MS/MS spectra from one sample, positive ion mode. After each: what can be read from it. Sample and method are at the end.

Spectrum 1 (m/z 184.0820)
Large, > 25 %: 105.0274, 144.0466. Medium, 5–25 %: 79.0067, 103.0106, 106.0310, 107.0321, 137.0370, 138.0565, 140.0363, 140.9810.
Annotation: No confident formula. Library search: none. tR 2.0 min.

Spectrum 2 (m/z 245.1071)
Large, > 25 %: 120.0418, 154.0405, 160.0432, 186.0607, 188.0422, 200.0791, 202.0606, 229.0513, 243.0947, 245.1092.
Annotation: No confident formula. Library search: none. tR 2.9 min.

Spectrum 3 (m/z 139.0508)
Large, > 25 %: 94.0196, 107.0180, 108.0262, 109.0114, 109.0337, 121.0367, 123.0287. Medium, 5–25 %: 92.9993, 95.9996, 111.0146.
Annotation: Likely formula C6H6N2O2 ([M+H]+, ion C6H7N2O2+). Some main peaks are unassigned, so the spectrum may be mixed. tR 0.8 min.

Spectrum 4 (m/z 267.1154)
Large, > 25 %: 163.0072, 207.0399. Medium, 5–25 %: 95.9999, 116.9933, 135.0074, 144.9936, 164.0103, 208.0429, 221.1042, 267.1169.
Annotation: Likely calcium adduct ion: CaC10H19N4O2+. (p = 0.66). tR 1.4 min.

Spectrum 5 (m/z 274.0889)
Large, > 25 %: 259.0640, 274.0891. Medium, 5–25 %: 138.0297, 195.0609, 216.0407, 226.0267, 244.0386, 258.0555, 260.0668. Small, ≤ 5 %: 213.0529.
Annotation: Tentative formulas, best first: C18H12NO2+ 0.25. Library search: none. tR 0.8 min.

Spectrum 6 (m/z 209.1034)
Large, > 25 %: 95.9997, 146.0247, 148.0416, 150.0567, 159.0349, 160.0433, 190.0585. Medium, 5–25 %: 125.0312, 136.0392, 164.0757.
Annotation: Tentative composition C9H13N4O2+. This spectrum alone may not be enough to confirm it. Some main peaks are unassigned, so the spectrum may be mixed. tR 1.3 min.

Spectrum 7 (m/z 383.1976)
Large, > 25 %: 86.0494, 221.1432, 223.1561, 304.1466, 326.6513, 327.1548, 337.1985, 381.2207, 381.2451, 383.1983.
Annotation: Tentative composition C22H27N2O4+. Some main peaks are unassigned, so the spectrum may be mixed. tR 4.4 min.

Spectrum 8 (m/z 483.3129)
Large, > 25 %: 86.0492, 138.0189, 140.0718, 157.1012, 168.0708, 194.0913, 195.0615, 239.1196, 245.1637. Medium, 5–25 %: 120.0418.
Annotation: Small ions: 157.1012 C12H13+. No confident formula. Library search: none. tR 3.9 min.

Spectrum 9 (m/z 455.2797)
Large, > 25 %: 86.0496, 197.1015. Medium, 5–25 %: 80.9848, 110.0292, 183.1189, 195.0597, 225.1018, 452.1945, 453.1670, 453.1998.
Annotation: No confident formula. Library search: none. tR 3.4 min.

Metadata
Organism: Pseudomonas fluorescens
Instrument: impact HD
Sample metadata: time: day 0; extract: 50% methanol in water; material: ground coffee culture extract
Study: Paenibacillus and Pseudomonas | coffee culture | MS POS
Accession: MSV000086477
